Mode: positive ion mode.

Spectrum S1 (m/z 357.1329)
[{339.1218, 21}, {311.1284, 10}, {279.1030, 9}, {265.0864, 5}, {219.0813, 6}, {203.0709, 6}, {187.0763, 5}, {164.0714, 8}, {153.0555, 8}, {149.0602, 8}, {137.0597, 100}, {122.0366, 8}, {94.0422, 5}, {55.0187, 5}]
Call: Ion C20H21O6+, likely [M+H]+ of C20H20O6; structure open. Collision energy 27.5.
Annotated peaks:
- 55.0187 C3H3O+
- 137.0597 C8H9O2+
- 149.0602 C9H9O2+
- 153.0555 C8H9O3+
- 187.0763 C12H11O2+ loss of C8H10O4
- 203.0709 C12H11O3+ loss of C8H10O3
- 219.0813 C16H11O+ loss of C4H10O5
- 265.0864 C17H13O3+ loss of C3H8O3
- 311.1284 C19H19O4+ loss of CH2O2

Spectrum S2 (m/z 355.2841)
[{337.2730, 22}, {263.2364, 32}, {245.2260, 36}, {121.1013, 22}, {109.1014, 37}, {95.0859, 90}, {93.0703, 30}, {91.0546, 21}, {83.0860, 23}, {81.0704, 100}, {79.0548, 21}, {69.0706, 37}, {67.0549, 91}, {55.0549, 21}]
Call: Ion C21H39O4+, likely [M+H]+ of C21H38O4; structure open. Collision energy 27.5.
Annotated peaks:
- 55.0549 C4H7+
- 67.0549 C5H7+
- 69.0706 C5H9+
- 79.0548 C6H7+
- 81.0704 C6H9+
- 83.0860 C6H11+
- 91.0546 C7H7+
- 93.0703 C7H9+
- 95.0859 C7H11+
- 109.1014 C8H13+
- 121.1013 C9H13+
- 245.2260 C18H29+ loss of C3H10O4
- 263.2364 C18H31O+ loss of C3H8O3
- 337.2730 C21H37O3+ loss of H2O

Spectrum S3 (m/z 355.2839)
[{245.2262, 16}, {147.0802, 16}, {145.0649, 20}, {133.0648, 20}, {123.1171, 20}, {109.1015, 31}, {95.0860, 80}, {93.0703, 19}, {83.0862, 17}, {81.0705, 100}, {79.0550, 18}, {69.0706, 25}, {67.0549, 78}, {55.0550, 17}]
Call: Ion C21H39O4+, likely [M+H]+ of C21H38O4; structure open. Collision energy 27.5.
Annotated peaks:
- 55.0550 C4H7+
- 67.0549 C5H7+
- 69.0706 C5H9+
- 79.0550 C6H7+
- 81.0705 C6H9+
- 83.0862 C6H11+
- 93.0703 C7H9+
- 95.0860 C7H11+
- 109.1015 C8H13+
- 123.1171 C9H15+
- 133.0648 C9H9O+
- 145.0649 C10H9O+
- 147.0802 C10H11O+
- 245.2262 C18H29+ loss of C3H10O4

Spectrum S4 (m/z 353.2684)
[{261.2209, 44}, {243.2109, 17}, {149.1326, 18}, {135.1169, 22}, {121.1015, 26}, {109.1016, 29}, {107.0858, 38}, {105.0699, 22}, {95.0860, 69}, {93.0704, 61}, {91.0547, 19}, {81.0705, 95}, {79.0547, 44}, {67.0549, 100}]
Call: Tentatively the lipid MG 18:3 (C21H36O4, [M+H]+). Collision energy 27.5.
Annotated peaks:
- 67.0549 C5H7+
- 79.0547 C6H7+
- 81.0705 C6H9+
- 91.0547 C7H7+
- 93.0704 C7H9+
- 95.0860 C7H11+
- 105.0699 C8H9+
- 107.0858 C8H11+
- 109.1016 C8H13+
- 121.1015 C9H13+
- 135.1169 C10H15+
- 149.1326 C11H17+
- 243.2109 C18H27+ loss of C3H10O4
- 261.2209 C18H29O+ loss of C3H8O3

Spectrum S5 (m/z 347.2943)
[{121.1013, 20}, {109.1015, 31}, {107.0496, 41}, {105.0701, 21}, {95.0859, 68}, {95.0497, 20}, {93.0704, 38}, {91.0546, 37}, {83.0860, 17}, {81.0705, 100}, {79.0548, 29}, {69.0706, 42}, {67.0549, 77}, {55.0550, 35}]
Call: Tentatively the lipid FA 23:4 (C23H38O2, [M+H]+). Collision energy 27.5.
Annotated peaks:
- 55.0550 C4H7+
- 67.0549 C5H7+
- 69.0706 C5H9+
- 79.0548 C6H7+
- 81.0705 C6H9+
- 83.0860 C6H11+
- 91.0546 C7H7+
- 93.0704 C7H9+
- 95.0497 C6H7O+
- 95.0859 C7H11+
- 105.0701 C8H9+
- 107.0496 C7H7O+
- 109.1015 C8H13+
- 121.1013 C9H13+

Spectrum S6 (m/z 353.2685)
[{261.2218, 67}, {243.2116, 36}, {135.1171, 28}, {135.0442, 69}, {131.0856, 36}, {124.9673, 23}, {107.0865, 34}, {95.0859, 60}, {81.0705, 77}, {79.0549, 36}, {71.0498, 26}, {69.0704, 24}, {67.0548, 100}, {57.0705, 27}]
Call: Tentatively the lipid MG 18:3 (C21H36O4, [M+H]+). Collision energy 27.5.
Annotated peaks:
- 57.0705 C4H9+
- 67.0548 C5H7+
- 69.0704 C5H9+
- 71.0498 C4H7O+
- 79.0549 C6H7+
- 81.0705 C6H9+
- 95.0859 C7H11+
- 107.0865 C8H11+
- 131.0856 C10H11+
- 135.0442 C8H7O2+
- 135.1171 C10H15+
- 243.2116 C18H27+ loss of C3H10O4
- 261.2218 C18H29O+ loss of C3H8O3

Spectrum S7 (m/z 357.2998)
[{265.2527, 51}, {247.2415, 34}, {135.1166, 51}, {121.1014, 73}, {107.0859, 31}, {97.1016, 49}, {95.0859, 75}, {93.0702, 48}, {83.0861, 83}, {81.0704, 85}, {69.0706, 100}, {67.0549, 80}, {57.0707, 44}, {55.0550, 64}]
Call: Tentatively the lipid MG 18:1 (C21H40O4, [M+H]+). Collision energy 27.5.
Annotated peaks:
- 55.0550 C4H7+
- 57.0707 C4H9+
- 67.0549 C5H7+
- 69.0706 C5H9+
- 81.0704 C6H9+
- 83.0861 C6H11+
- 93.0702 C7H9+
- 95.0859 C7H11+
- 97.1016 C7H13+
- 107.0859 C8H11+
- 121.1014 C9H13+
- 135.1166 C10H15+
- 247.2415 C18H31+ loss of C3H10O4
- 265.2527 C18H33O+ loss of C3H8O3

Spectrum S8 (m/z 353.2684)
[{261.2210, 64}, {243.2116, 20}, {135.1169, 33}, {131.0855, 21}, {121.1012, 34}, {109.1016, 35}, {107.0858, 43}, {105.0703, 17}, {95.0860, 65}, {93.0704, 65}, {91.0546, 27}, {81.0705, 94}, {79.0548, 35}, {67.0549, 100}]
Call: Tentatively the lipid MG 18:3 (C21H36O4, [M+H]+). Collision energy 27.5.
Annotated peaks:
- 67.0549 C5H7+
- 79.0548 C6H7+
- 81.0705 C6H9+
- 91.0546 C7H7+
- 93.0704 C7H9+
- 95.0860 C7H11+
- 105.0703 C8H9+
- 107.0858 C8H11+
- 109.1016 C8H13+
- 121.1012 C9H13+
- 131.0855 C10H11+
- 135.1169 C10H15+
- 243.2116 C18H27+ loss of C3H10O4
- 261.2210 C18H29O+ loss of C3H8O3

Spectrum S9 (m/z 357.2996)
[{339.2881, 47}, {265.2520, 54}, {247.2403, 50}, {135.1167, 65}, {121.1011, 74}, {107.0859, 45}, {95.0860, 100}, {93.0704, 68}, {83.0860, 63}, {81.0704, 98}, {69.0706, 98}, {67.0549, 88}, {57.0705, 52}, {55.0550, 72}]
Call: Tentatively the lipid MG 18:1 (C21H40O4, [M+H]+). Collision energy 27.5.
Annotated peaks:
- 55.0550 C4H7+
- 57.0705 C4H9+
- 67.0549 C5H7+
- 69.0706 C5H9+
- 81.0704 C6H9+
- 83.0860 C6H11+
- 93.0704 C7H9+
- 95.0860 C7H11+
- 107.0859 C8H11+
- 121.1011 C9H13+
- 135.1167 C10H15+
- 265.2520 C18H33O+ loss of C3H8O3

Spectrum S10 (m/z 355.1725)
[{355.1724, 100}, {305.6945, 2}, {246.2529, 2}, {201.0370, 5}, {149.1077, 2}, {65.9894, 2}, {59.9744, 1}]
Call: Best ion formula, uncertain: C16H28NaO7+. Collision energy 27.5.

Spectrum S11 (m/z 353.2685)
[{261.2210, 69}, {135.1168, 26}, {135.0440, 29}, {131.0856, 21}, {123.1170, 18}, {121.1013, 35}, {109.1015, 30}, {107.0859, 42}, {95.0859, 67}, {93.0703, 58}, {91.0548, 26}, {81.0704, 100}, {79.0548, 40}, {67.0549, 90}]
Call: Tentatively the lipid MG 18:3 (C21H36O4, [M+H]+). Collision energy 27.5.
Annotated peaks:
- 67.0549 C5H7+
- 79.0548 C6H7+
- 81.0704 C6H9+
- 91.0548 C7H7+
- 93.0703 C7H9+
- 95.0859 C7H11+
- 107.0859 C8H11+
- 109.1015 C8H13+
- 121.1013 C9H13+
- 123.1170 C9H15+
- 131.0856 C10H11+
- 135.0440 C8H7O2+
- 135.1168 C10H15+
- 261.2210 C18H29O+ loss of C3H8O3

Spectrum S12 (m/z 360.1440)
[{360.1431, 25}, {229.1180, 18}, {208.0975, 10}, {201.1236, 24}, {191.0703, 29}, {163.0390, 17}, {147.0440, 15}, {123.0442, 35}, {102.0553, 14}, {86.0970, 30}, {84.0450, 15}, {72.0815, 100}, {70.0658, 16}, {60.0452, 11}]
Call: Best ion formula, uncertain: C19H22NO6+. This spectrum alone may not be enough to confirm it. Collision energy 27.5.
Annotated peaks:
- 60.0452 C2H6NO+
- 70.0658 C4H8N+
- 72.0815 C4H10N+
- 84.0450 C4H6NO+
- 86.0970 C5H12N+
- 102.0553 C4H8NO2+
- 123.0442 C7H7O2+
- 147.0440 C9H7O2+
- 163.0390 C9H7O3+ loss of C10H15NO3
- 191.0703 C11H11O3+ loss of C8H11NO3
- 208.0975 C11H14NO3+ loss of C8H8O3
- 360.1431 C19H22NO6+ precursor

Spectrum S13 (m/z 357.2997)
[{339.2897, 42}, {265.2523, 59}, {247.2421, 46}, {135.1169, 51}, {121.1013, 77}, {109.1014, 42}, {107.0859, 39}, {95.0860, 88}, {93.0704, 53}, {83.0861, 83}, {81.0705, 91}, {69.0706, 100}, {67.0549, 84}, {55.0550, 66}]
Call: Tentatively the lipid MG 18:1 (C21H40O4, [M+H]+). Collision energy 27.5.
Annotated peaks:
- 55.0550 C4H7+
- 67.0549 C5H7+
- 69.0706 C5H9+
- 81.0705 C6H9+
- 83.0861 C6H11+
- 93.0704 C7H9+
- 95.0860 C7H11+
- 107.0859 C8H11+
- 109.1014 C8H13+
- 121.1013 C9H13+
- 135.1169 C10H15+
- 247.2421 C18H31+ loss of C3H10O4
- 265.2523 C18H33O+ loss of C3H8O3
- 339.2897 C21H39O3+ loss of H2O

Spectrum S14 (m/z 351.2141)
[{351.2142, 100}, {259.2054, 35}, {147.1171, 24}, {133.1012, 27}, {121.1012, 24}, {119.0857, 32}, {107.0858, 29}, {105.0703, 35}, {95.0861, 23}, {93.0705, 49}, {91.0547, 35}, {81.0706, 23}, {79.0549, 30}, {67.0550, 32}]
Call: Best ion formula, uncertain: C18H32NaO5+. This spectrum alone may not be enough to confirm it. Collision energy 27.5.
Annotated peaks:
- 67.0550 C5H7+
- 79.0549 C6H7+
- 81.0706 C6H9+
- 91.0547 C7H7+
- 93.0705 C7H9+
- 95.0861 C7H11+
- 105.0703 C8H9+
- 107.0858 C8H11+
- 119.0857 C9H11+
- 121.1012 C9H13+
- 133.1012 C10H13+
- 147.1171 C11H15+
- 259.2054 C18H27O+ loss of H5NaO4
- 351.2142 C18H32NaO5+ precursor

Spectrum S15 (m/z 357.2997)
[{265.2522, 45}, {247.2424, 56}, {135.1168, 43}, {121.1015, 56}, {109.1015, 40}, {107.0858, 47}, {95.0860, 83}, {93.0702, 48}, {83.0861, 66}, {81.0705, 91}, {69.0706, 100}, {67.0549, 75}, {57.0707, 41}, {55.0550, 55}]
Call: Tentatively the lipid MG 18:1 (C21H40O4, [M+H]+). Collision energy 27.5.
Annotated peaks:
- 55.0550 C4H7+
- 57.0707 C4H9+
- 67.0549 C5H7+
- 69.0706 C5H9+
- 81.0705 C6H9+
- 83.0861 C6H11+
- 93.0702 C7H9+
- 95.0860 C7H11+
- 107.0858 C8H11+
- 109.1015 C8H13+
- 121.1015 C9H13+
- 135.1168 C10H15+
- 247.2424 C18H31+ loss of C3H10O4
- 265.2522 C18H33O+ loss of C3H8O3

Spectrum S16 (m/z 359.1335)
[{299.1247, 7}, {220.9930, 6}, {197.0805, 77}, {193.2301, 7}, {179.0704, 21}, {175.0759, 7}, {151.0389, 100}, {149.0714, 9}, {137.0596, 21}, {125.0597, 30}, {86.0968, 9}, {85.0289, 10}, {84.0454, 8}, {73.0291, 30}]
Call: Tentatively COc1cc(C(=O)CCOC2OC(CO)C(O)C(O)C2O)ccc1O or a related isomer (C16H22O9, [M+H]+). Collision energy 27.5.
Ranked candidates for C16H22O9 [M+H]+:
- COc1cc(C(=O)CCOC2OC(CO)C(O)C(O)C2O)ccc1O (0.18)
- other (0.82)
Annotated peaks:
- 73.0291 C3H5O2+
- 85.0289 C4H5O2+
- 125.0597 C7H9O2+
- 137.0596 C8H9O2+
- 151.0389 C8H7O3+
- 175.0759 C11H11O2+ loss of C5H12O7
- 179.0704 C10H11O3+ loss of C6H12O6
- 197.0805 C10H13O4+ loss of C6H10O5
- 220.9930 C6H5O9+ loss of C10H18

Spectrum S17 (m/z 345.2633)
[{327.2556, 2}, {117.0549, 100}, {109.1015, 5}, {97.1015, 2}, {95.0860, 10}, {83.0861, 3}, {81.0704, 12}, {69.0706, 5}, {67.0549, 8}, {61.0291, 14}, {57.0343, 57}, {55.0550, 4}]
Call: Best ion formula, uncertain: C19H37O5+. Collision energy 27.5.
Annotated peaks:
- 57.0343 C3H5O+
- 61.0291 C2H5O2+
- 67.0549 C5H7+
- 69.0706 C5H9+
- 81.0704 C6H9+
- 95.0860 C7H11+
- 109.1015 C8H13+
- 117.0549 C5H9O3+

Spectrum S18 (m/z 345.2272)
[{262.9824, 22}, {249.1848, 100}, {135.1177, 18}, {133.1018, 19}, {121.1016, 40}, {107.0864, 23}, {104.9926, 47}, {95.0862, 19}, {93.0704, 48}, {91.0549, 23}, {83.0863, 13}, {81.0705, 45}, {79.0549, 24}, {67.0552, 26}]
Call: Ion C18H33O6+, likely [M+H]+ of C18H32O6; structure open. Collision energy 27.5.
Annotated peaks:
- 67.0552 C5H7+
- 79.0549 C6H7+
- 81.0705 C6H9+
- 83.0863 C6H11+
- 91.0549 C7H7+
- 93.0704 C7H9+
- 95.0862 C7H11+
- 107.0864 C8H11+
- 121.1016 C9H13+
- 133.1018 C10H13+
- 135.1177 C10H15+
- 249.1848 C16H25O2+ loss of C2H8O4

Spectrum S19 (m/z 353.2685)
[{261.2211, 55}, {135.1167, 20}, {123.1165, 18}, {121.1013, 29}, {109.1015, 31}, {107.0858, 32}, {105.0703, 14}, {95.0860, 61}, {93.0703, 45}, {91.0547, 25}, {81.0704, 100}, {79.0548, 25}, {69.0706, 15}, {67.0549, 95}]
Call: Tentatively the lipid MG 18:3 (C21H36O4, [M+H]+). Collision energy 27.5.
Annotated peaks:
- 67.0549 C5H7+
- 69.0706 C5H9+
- 79.0548 C6H7+
- 81.0704 C6H9+
- 91.0547 C7H7+
- 93.0703 C7H9+
- 95.0860 C7H11+
- 105.0703 C8H9+
- 107.0858 C8H11+
- 109.1015 C8H13+
- 121.1013 C9H13+
- 123.1165 C9H15+
- 135.1167 C10H15+
- 261.2211 C18H29O+ loss of C3H8O3

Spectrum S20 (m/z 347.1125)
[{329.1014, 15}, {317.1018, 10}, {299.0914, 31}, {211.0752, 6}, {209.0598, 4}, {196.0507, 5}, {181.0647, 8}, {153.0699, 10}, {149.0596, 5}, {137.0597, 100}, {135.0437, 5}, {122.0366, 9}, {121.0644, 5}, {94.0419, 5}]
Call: [M+H]+ of C18H18O7; best candidate, uncertain: COc1cc(C2Oc3c(OC)cc(C(=O)O)cc3C2CO)ccc1O. Collision energy 27.5.
Ranked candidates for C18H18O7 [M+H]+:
- COc1cc(C2Oc3c(OC)cc(C(=O)O)cc3C2CO)ccc1O (0.52)
- other (0.48)
Annotated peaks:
- 121.0644 C8H9O+
- 135.0437 C8H7O2+
- 137.0597 C8H9O2+
- 149.0596 C9H9O2+ loss of C9H10O5
- 153.0699 C12H9+ loss of C6H10O7
- 181.0647 C13H9O+ loss of C5H10O6
- 209.0598 C14H9O2+ loss of C4H10O5
- 211.0752 C14H11O2+ loss of C4H8O5
- 299.0914 C17H15O5+ loss of CH4O2
- 317.1018 C17H17O6+ loss of CH2O
- 329.1014 C18H17O6+ loss of H2O

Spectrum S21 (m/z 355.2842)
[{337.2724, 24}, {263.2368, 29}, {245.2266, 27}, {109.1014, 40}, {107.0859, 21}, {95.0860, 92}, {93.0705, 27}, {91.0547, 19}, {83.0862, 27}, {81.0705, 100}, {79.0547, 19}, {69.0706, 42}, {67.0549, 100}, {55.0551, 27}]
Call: Ion C21H39O4+, likely [M+H]+ of C21H38O4; structure open. Collision energy 27.5.
Annotated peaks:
- 55.0551 C4H7+
- 67.0549 C5H7+
- 69.0706 C5H9+
- 79.0547 C6H7+
- 81.0705 C6H9+
- 83.0862 C6H11+
- 91.0547 C7H7+
- 93.0705 C7H9+
- 95.0860 C7H11+
- 107.0859 C8H11+
- 109.1014 C8H13+
- 245.2266 C18H29+ loss of C3H10O4
- 263.2368 C18H31O+ loss of C3H8O3

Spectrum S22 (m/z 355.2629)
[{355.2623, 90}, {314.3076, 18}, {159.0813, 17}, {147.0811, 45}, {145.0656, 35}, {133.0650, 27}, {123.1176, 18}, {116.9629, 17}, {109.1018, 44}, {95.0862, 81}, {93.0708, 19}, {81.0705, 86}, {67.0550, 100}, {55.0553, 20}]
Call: Likely Ginkgolic acid 17:2, CCCCCC=CCC=CCCCCCCCc1cccc(O)c1C(=O)O or a close isomer (C24H36O3, [M+H-H2O]+). Collision energy 27.5.
Annotated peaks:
- 55.0553 C4H7+
- 67.0550 C5H7+
- 81.0705 C6H9+
- 93.0708 C7H9+
- 95.0862 C7H11+
- 109.1018 C8H13+
- 123.1176 C9H15+
- 133.0650 C9H9O+
- 145.0656 C10H9O+
- 147.0811 C10H11O+
- 159.0813 C11H11O+ loss of C13H24O
- 355.2623 C24H35O2+ precursor

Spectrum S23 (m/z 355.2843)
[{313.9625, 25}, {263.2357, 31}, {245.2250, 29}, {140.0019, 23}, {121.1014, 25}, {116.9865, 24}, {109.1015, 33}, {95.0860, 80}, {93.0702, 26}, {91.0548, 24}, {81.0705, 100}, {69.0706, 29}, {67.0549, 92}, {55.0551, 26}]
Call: Ion C21H39O4+, likely [M+H]+ of C21H38O4; structure open. Collision energy 27.5.
Annotated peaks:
- 55.0551 C4H7+
- 67.0549 C5H7+
- 69.0706 C5H9+
- 81.0705 C6H9+
- 91.0548 C7H7+
- 93.0702 C7H9+
- 95.0860 C7H11+
- 109.1015 C8H13+
- 121.1014 C9H13+

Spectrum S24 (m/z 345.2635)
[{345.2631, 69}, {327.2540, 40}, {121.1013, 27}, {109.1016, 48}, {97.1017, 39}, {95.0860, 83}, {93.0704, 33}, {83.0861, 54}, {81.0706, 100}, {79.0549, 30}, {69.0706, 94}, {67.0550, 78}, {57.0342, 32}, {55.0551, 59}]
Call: Tentatively the lipid MG 16:1;O (C19H36O5, [M+H]+). Collision energy 27.5.
Annotated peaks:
- 55.0551 C4H7+
- 57.0342 C3H5O+
- 67.0550 C5H7+
- 69.0706 C5H9+
- 79.0549 C6H7+
- 81.0706 C6H9+
- 83.0861 C6H11+
- 93.0704 C7H9+
- 95.0860 C7H11+
- 97.1017 C7H13+
- 109.1016 C8H13+
- 121.1013 C9H13+
- 327.2540 C19H35O4+ loss of H2O
- 345.2631 C19H37O5+ precursor

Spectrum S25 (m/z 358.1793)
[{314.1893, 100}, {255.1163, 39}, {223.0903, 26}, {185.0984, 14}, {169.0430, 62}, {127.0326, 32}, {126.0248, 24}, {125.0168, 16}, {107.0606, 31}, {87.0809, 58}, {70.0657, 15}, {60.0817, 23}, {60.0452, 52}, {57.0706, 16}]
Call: Best ion formula, uncertain: C16H28N3O4S+. Collision energy 27.5.
Annotated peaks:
- 57.0706 C4H9+
- 60.0452 C2H6NO+
- 60.0817 C3H10N+
- 70.0657 C4H8N+
- 87.0809 C5H11O+
- 107.0606 C6H7N2+
- 125.0168 C5H5N2S+
- 126.0248 C5H6N2S+•
- 127.0326 C5H7N2S+
- 169.0430 C7H9N2OS+ loss of C9H19NO3
- 223.0903 C11H15N2OS+ loss of C5H13NO3
- 255.1163 C12H19N2O2S+ loss of C4H9NO2
- 314.1893 C15H28N3O2S+ loss of CO2

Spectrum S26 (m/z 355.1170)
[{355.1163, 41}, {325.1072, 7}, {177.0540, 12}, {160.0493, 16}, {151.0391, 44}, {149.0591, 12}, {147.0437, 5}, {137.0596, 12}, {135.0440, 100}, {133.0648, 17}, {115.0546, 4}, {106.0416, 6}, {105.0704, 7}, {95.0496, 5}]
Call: Ion C20H19O6+, likely [M+H]+ of C20H18O6; structure open. Collision energy 27.5.
Annotated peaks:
- 95.0496 C6H7O+
- 105.0704 C8H9+
- 115.0546 C9H7+
- 133.0648 C9H9O+
- 135.0440 C8H7O2+
- 137.0596 C8H9O2+
- 147.0437 C9H7O2+
- 149.0591 C9H9O2+
- 151.0391 C8H7O3+
- 177.0540 C10H9O3+ loss of C10H10O3
- 325.1072 C19H17O5+ loss of CH2O
- 355.1163 C20H19O6+ precursor

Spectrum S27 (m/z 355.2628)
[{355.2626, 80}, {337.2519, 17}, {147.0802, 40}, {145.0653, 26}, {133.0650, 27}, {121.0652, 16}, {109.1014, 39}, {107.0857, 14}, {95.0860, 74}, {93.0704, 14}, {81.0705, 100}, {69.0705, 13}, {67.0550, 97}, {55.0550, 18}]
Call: Likely Ginkgolic acid 17:2, CCCCCC=CCC=CCCCCCCCc1cccc(O)c1C(=O)O or a close isomer (C24H36O3, [M+H-H2O]+). Collision energy 27.5.
Annotated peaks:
- 55.0550 C4H7+
- 67.0550 C5H7+
- 69.0705 C5H9+
- 81.0705 C6H9+
- 93.0704 C7H9+
- 95.0860 C7H11+
- 107.0857 C8H11+
- 109.1014 C8H13+
- 121.0652 C8H9O+
- 133.0650 C9H9O+
- 145.0653 C10H9O+
- 147.0802 C10H11O+
- 337.2519 C24H33O+ loss of H2O
- 355.2626 C24H35O2+ precursor

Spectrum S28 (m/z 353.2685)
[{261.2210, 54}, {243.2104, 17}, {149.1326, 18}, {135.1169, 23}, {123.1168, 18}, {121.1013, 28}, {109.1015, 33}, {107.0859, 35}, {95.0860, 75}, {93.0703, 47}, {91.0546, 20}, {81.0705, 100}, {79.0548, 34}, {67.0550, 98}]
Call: Tentatively the lipid MG 18:3 (C21H36O4, [M+H]+). Collision energy 27.5.
Annotated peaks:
- 67.0550 C5H7+
- 79.0548 C6H7+
- 81.0705 C6H9+
- 91.0546 C7H7+
- 93.0703 C7H9+
- 95.0860 C7H11+
- 107.0859 C8H11+
- 109.1015 C8H13+
- 121.1013 C9H13+
- 123.1168 C9H15+
- 135.1169 C10H15+
- 149.1326 C11H17+
- 243.2104 C18H27+ loss of C3H10O4
- 261.2210 C18H29O+ loss of C3H8O3

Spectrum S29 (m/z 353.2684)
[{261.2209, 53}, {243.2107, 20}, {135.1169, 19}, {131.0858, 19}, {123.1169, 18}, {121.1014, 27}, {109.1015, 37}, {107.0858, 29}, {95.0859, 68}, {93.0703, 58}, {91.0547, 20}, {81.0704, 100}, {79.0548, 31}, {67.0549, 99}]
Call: Tentatively the lipid MG 18:3 (C21H36O4, [M+H]+). Collision energy 27.5.
Annotated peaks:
- 67.0549 C5H7+
- 79.0548 C6H7+
- 81.0704 C6H9+
- 91.0547 C7H7+
- 93.0703 C7H9+
- 95.0859 C7H11+
- 107.0858 C8H11+
- 109.1015 C8H13+
- 121.1014 C9H13+
- 123.1169 C9H15+
- 131.0858 C10H11+
- 135.1169 C10H15+
- 243.2107 C18H27+ loss of C3H10O4
- 261.2209 C18H29O+ loss of C3H8O3

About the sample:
Species named by the depositors: Ginkgo biloba
Acquired on: Q Exactive
Study: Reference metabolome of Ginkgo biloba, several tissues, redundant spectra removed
